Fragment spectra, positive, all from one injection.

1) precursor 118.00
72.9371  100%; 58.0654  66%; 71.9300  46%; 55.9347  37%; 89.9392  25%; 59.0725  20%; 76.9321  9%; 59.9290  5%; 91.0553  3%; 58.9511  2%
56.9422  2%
Likely inorganic or metal-containing ion. Eluted at 7.0 min.

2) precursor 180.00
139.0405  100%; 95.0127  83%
Likely inorganic or metal-containing ion. A better scan would help confirm this. Eluted at 6.8 min.

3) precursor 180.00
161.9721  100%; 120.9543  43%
Likely inorganic or metal-containing ion. A better scan would help confirm this. Eluted at 7.0 min.

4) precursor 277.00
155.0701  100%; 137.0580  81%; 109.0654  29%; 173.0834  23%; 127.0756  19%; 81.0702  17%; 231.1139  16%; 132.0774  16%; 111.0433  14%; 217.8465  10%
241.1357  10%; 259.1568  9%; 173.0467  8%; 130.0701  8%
Likely inorganic or metal-containing ion. A better scan would help confirm this. Eluted at 7.0 min.

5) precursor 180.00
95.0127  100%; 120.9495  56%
Likely inorganic or metal-containing ion. A better scan would help confirm this. Eluted at 7.2 min.

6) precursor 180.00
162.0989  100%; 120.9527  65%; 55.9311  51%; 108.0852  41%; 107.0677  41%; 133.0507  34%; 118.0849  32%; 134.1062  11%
Likely inorganic or metal-containing ion. A better scan would help confirm this. Eluted at 6.7 min.

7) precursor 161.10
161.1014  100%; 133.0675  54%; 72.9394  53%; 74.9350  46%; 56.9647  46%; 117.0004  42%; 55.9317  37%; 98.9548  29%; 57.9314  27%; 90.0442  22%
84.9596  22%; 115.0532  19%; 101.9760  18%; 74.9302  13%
Likely inorganic or metal-containing ion. Eluted at 7.3 min.

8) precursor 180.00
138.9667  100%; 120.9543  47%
Likely inorganic or metal-containing ion. A better scan would help confirm this. Eluted at 7.3 min.

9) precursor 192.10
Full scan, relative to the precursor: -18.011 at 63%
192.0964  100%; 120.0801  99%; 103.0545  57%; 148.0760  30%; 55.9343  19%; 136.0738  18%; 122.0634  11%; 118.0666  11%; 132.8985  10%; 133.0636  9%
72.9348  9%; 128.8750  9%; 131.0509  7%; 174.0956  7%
Likely inorganic or metal-containing ion. A better scan would help confirm this. Eluted at 6.9 min.

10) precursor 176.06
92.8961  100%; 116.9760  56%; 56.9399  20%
Likely inorganic or metal-containing ion. A better scan would help confirm this. Eluted at 6.8 min.

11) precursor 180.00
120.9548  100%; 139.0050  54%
Likely inorganic or metal-containing ion. A better scan would help confirm this. Eluted at 6.8 min.

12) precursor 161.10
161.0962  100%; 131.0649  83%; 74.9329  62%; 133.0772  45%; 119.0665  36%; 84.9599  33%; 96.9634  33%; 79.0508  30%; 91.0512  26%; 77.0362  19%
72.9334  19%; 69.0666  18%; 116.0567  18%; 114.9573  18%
Likely inorganic or metal-containing ion. A better scan would help confirm this. The spectrum may be mixed. Eluted at 6.7 min.

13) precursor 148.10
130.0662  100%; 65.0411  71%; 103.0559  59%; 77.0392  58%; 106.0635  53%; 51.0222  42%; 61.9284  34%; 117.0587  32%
Likely inorganic or metal-containing ion. A better scan would help confirm this. Eluted at 7.2 min.

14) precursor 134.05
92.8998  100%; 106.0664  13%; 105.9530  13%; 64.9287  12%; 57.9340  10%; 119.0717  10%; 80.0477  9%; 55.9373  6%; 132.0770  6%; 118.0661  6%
Likely inorganic or metal-containing ion. Eluted at 6.8 min.

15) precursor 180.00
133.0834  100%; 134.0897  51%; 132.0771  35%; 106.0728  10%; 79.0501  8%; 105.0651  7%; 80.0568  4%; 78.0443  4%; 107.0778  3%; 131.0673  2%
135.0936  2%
Likely inorganic or metal-containing ion. A better scan would help confirm this. Eluted at 7.4 min.

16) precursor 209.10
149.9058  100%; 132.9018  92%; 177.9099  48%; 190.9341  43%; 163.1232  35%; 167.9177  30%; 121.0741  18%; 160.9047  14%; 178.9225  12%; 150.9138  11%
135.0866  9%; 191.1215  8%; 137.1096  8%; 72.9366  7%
Likely inorganic or metal-containing ion. Eluted at 7.4 min.

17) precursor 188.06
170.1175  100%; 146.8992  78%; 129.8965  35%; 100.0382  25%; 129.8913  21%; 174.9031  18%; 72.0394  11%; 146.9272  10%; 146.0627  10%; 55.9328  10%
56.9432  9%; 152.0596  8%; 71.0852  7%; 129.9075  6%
Likely inorganic or metal-containing ion. A better scan would help confirm this. Eluted at 7.2 min.

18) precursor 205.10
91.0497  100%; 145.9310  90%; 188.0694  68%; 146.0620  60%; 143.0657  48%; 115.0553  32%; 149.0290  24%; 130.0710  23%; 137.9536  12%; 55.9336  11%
Likely inorganic or metal-containing ion. A better scan would help confirm this. Eluted at 7.2 min.

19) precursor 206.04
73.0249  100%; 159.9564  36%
Likely inorganic or metal-containing ion. A better scan would help confirm this. Eluted at 7.1 min.

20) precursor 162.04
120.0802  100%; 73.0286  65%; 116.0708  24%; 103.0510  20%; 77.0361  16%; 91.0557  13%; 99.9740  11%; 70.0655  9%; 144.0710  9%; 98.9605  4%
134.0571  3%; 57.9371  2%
No confident formula. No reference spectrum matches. Eluted at 6.6 min.

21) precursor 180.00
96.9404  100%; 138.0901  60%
Likely inorganic or metal-containing ion. A better scan would help confirm this. Eluted at 7.1 min.

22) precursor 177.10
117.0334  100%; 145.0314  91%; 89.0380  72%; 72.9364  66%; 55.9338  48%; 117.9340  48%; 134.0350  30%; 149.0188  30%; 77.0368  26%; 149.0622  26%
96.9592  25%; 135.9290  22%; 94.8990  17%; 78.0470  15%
Likely inorganic or metal-containing ion. A better scan would help confirm this. Eluted at 6.8 min.

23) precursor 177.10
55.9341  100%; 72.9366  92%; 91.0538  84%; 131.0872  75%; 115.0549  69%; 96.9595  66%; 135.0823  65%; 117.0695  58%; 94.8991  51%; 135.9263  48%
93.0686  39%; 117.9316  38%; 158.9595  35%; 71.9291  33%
No confident formula. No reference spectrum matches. Eluted at 7.3 min.

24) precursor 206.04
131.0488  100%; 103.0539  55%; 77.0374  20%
Likely inorganic or metal-containing ion. A better scan would help confirm this. Eluted at 7.3 min.

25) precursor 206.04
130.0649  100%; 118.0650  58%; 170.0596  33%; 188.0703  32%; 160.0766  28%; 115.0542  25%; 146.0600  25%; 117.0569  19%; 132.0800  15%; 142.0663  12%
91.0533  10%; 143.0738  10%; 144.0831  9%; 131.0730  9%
No confident formula. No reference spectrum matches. Eluted at 6.7 min.

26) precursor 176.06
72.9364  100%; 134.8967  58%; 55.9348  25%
Likely inorganic or metal-containing ion. A better scan would help confirm this. Eluted at 7.1 min.

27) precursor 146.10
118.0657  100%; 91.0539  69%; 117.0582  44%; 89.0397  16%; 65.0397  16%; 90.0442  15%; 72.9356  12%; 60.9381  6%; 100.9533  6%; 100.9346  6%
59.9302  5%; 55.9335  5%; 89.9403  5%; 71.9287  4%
Likely inorganic or metal-containing ion. A better scan would help confirm this. Eluted at 7.0 min.

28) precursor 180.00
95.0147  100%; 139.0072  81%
Likely inorganic or metal-containing ion. A better scan would help confirm this. Eluted at 6.9 min.

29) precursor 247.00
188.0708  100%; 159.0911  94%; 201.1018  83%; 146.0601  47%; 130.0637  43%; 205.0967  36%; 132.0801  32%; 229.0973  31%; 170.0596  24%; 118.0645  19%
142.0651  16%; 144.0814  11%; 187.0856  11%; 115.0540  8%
No confident formula. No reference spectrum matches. Eluted at 6.8 min.

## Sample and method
Organism: Mus musculus
Acquired on: ABI Sciex 5600 TripleTOF
Preparation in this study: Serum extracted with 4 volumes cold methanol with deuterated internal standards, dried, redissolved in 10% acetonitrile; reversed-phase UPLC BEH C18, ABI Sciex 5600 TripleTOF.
Treatment: PCB126
Material: serum
Genotype: wild type
Sample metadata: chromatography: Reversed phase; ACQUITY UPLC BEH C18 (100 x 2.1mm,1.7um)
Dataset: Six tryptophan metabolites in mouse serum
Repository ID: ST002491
